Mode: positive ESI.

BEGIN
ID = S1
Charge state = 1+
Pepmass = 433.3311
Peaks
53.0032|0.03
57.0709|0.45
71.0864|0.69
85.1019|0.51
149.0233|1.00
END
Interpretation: C27H45O4+; most likely C27H44O4 as [M+H]+. No structure assigned. Class: Benzene and substituted derivatives. Estimated probability 0.92. It comes off at 93 s.
Peak assignments: 57.0709 = C4H9+; 71.0864 = C5H11+; 85.1019 = C6H13+; 149.0233 = C8H5O3+
Candidates for C27H44O4 [M+H]+, with the chance of each: CC(C)CCCCCCCOC(=O)c1ccccc1C(=O)OCCCCCCC(C)C (0.14); 2-O-decyl 1-O-nonyl benzene-1,2-dicarboxylate, CCCCCCCCCCOC(=O)c1ccccc1C(=O)OCCCCCCCCC (0.09); other (0.77)

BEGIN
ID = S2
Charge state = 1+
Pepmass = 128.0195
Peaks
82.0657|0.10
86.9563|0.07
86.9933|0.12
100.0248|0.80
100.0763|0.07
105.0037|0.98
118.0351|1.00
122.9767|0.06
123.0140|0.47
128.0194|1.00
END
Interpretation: Probably not a sample metabolite as such: magnesium adduct ion, MgC3H6NO3+. Estimated probability 0.73. It comes off at 98 s.

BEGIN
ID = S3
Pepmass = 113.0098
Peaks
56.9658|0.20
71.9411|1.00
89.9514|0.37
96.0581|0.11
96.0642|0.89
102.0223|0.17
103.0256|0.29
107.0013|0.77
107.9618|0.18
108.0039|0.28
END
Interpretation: No formula scored well. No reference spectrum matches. It comes off at 103 s.

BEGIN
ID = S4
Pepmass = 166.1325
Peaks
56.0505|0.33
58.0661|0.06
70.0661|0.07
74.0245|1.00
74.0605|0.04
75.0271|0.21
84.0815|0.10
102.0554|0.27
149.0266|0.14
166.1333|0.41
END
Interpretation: Small ions: 84.0815 C5H10N+. No formula scored well. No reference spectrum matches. It comes off at 115 s.

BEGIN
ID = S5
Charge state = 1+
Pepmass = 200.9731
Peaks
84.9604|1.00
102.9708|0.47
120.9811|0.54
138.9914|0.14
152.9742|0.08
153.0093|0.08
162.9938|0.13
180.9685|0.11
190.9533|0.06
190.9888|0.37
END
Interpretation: Reads as inorganic or metal-containing ion. Estimated probability 0.80. It comes off at 107 s.

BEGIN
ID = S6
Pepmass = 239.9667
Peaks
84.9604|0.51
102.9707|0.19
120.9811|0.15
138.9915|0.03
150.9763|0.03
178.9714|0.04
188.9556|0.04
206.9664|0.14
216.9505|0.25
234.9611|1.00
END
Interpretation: Reads as inorganic or metal-containing ion. Estimated probability 0.80. It comes off at 108 s.

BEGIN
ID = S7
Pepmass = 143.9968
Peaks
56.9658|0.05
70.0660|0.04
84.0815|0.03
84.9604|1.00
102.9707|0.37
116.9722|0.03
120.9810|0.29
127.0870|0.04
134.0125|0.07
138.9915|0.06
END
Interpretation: Probably not a sample metabolite as such: calcium adduct ion, CaC4H5N2Na+. Estimated probability 0.80. It comes off at 106 s.

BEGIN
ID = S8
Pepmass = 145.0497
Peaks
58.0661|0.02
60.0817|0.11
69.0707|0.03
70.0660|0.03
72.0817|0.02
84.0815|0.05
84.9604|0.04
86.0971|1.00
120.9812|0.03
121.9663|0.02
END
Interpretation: No formula scored well. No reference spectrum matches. It comes off at 107 s.

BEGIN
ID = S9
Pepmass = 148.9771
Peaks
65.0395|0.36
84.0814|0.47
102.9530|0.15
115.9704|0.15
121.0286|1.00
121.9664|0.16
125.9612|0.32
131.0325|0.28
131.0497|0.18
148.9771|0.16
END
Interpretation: Reads as inorganic or metal-containing ion. A better scan would help confirm this. Estimated probability 0.71. It comes off at 97 s.

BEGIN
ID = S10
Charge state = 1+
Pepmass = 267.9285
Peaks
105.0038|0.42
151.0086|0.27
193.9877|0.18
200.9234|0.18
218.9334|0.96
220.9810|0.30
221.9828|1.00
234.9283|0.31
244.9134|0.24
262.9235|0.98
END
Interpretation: Reads as inorganic or metal-containing ion. Estimated probability 0.80. It comes off at 101 s.

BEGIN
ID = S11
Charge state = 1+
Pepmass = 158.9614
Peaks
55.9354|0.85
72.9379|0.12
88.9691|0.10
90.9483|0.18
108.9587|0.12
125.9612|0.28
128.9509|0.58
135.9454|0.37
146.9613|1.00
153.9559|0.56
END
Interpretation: Reads as inorganic or metal-containing ion. Estimated probability 0.80. It comes off at 95 s.

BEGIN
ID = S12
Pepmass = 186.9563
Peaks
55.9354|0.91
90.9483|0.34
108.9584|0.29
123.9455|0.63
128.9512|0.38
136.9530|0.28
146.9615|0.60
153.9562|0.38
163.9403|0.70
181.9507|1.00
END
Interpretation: Reads as inorganic or metal-containing ion. Estimated probability 0.80. It comes off at 96 s.

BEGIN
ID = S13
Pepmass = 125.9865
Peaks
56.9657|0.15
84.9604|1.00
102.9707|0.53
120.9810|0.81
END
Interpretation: Reads as inorganic or metal-containing ion. Estimated probability 0.80. It comes off at 98 s.

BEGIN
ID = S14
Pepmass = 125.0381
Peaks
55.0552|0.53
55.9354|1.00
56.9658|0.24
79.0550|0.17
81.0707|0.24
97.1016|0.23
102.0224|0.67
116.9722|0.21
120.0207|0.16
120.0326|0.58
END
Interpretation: No formula scored well. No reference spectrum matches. It comes off at 99 s.

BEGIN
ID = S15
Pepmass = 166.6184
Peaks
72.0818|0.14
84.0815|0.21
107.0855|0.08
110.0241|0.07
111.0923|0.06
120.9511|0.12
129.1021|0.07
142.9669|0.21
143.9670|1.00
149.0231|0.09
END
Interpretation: No formula scored well. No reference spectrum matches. It comes off at 95 s.

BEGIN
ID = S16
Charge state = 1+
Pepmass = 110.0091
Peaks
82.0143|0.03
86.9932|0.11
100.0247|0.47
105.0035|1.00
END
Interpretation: Probably not a sample metabolite as such: magnesium adduct ion, MgC3H4NO2+. Estimated probability 0.96. It comes off at 99 s.

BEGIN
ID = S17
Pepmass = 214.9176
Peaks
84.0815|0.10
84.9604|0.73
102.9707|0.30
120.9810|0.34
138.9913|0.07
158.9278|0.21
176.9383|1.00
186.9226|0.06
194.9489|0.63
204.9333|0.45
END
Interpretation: Reads as inorganic or metal-containing ion. Estimated probability 0.80. It comes off at 108 s.

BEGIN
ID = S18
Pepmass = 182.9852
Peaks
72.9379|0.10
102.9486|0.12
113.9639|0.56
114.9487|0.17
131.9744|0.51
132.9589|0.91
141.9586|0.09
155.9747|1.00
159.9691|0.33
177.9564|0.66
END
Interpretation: Reads as inorganic or metal-containing ion. Estimated probability 0.80. It comes off at 97 s.

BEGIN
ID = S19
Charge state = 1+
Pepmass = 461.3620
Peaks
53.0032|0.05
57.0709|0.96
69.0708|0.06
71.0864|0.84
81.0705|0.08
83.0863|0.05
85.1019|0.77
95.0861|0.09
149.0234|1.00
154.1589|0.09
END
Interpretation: Tentatively CC(C)CCCCCCCCOC(=O)c1ccccc1C(=O)OCCCCCCCC(C)C or a related isomer (C29H48O4, [M+H]+). Class: Benzene and substituted derivatives. Estimated probability 0.51. It comes off at 93 s.
Peak assignments: 53.0032 = C3HO+; 57.0709 = C4H9+; 69.0708 = C5H9+; 71.0864 = C5H11+; 81.0705 = C6H9+; 83.0863 = C6H11+; 85.1019 = C6H13+; 95.0861 = C7H11+; 149.0234 = C8H5O3+
Candidates for C29H48O4 [M+H]+, with the chance of each: CC(C)CCCCCCCCOC(=O)c1ccccc1C(=O)OCCCCCCCC(C)C (0.16); 1-O-decyl 2-O-undecyl benzene-1,2-dicarboxylate, CCCCCCCCCCCOC(=O)c1ccccc1C(=O)OCCCCCCCCCC (0.08); CC(C)CCCCCCCCCCOC(=O)c1ccccc1C(=O)OCCCCCC(C)C (0.05); 1-O-decyl 2-O-(9-methyldecyl) benzene-1,2-dicarboxylate, CCCCCCCCCCOC(=O)c1ccccc1C(=O)OCCCCCCCCC(C)C (0.04); 2-O-(8-methylnonyl) 1-O-undecyl benzene-1,2-dicarboxylate, CCCCCCCCCCCOC(=O)c1ccccc1C(=O)OCCCCCCCC(C)C (0.03); other (0.64)

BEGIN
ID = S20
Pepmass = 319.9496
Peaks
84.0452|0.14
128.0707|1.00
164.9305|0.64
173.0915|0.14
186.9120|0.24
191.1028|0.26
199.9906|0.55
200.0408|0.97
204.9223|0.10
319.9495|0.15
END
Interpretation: Small ions: 84.0452 C4H6NO+. No formula scored well. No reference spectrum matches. It comes off at 112 s.

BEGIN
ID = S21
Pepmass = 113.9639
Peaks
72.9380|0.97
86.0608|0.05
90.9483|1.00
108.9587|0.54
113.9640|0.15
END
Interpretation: Probably not a sample metabolite as such: iron adduct ion, FeC2H4NO+. Estimated probability 0.97. It comes off at 94 s.

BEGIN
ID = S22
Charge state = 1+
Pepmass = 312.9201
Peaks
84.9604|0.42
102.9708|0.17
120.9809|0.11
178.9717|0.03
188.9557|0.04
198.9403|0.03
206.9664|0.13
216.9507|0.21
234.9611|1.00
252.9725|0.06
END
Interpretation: Reads as inorganic or metal-containing ion. Estimated probability 0.80. It comes off at 100 s.

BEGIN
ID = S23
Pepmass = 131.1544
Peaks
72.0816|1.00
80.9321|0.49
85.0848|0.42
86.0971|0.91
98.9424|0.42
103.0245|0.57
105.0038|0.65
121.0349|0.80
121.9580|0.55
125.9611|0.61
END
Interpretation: Ion formula C7H19N2+; adduct and structure open. A better scan would help confirm this. Some main peaks are unassigned, so the spectrum may be mixed. It comes off at 103 s.

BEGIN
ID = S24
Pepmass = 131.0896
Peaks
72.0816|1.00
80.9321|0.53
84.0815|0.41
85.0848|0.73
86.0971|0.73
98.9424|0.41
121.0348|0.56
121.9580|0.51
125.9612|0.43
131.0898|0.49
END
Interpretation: Ion formula probably C6H12NO2+. What was isolated is the M+1 isotope of that ion. It comes off at 104 s.

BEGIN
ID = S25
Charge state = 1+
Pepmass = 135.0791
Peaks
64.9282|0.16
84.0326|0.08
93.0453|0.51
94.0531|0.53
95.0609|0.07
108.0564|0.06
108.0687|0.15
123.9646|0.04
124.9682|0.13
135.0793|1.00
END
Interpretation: Neutral losses: HCN to 108.0687. Small ions: 108.0564 C5H6N3+, 95.0609 C5H7N2+, 93.0453 C5H5N2+. No formula scored well. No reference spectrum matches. It comes off at 92 s.

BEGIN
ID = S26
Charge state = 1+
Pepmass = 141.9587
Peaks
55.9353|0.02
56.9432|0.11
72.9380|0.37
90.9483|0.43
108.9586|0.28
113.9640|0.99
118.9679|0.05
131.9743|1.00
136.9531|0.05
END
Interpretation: Reads as inorganic or metal-containing ion. Estimated probability 0.80. It comes off at 95 s.

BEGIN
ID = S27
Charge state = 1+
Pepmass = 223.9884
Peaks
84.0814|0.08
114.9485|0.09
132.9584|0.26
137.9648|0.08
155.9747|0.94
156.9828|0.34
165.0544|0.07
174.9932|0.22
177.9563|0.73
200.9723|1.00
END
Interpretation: Reads as inorganic or metal-containing ion. Estimated probability 0.80. It comes off at 96 s.

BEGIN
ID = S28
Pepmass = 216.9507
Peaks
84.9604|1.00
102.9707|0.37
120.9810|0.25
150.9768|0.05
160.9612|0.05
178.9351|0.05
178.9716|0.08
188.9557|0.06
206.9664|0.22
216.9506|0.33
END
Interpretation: Reads as inorganic or metal-containing ion. Estimated probability 0.80. It comes off at 105 s.

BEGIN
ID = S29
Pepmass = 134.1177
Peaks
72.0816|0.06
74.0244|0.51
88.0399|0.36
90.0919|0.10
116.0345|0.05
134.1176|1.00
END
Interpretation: Ion formula probably C6H16NO2+. It comes off at 115 s.

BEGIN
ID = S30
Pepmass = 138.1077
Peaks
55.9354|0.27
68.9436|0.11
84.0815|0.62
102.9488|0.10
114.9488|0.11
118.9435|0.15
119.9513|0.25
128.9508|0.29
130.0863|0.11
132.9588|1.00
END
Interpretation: No formula scored well. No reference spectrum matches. It comes off at 96 s.

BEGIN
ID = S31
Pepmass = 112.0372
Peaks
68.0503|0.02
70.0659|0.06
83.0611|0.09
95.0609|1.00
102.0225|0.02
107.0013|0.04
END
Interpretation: No formula scored well. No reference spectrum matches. It comes off at 113 s.

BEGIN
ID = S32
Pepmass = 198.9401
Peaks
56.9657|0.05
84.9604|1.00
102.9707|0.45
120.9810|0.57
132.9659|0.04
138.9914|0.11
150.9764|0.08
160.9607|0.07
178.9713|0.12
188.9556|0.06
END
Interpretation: Reads as inorganic or metal-containing ion. Estimated probability 0.80. It comes off at 107 s.

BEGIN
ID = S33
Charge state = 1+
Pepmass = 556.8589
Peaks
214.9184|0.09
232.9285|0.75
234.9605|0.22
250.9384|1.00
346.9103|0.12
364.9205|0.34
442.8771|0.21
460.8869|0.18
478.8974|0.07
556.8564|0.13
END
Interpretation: Reads as inorganic or metal-containing ion. Estimated probability 0.80. It comes off at 101 s.

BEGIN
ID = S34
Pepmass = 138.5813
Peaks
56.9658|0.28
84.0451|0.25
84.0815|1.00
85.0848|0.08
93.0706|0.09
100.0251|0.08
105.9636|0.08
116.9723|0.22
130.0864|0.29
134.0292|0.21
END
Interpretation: No formula scored well. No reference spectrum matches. It comes off at 106 s.

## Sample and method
MS platform: Q Exactive
Study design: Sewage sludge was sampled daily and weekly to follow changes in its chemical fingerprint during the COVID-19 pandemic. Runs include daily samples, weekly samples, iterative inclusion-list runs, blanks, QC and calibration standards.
Material: sewage sludge
Method: iterative inclusion list acquisition
Title: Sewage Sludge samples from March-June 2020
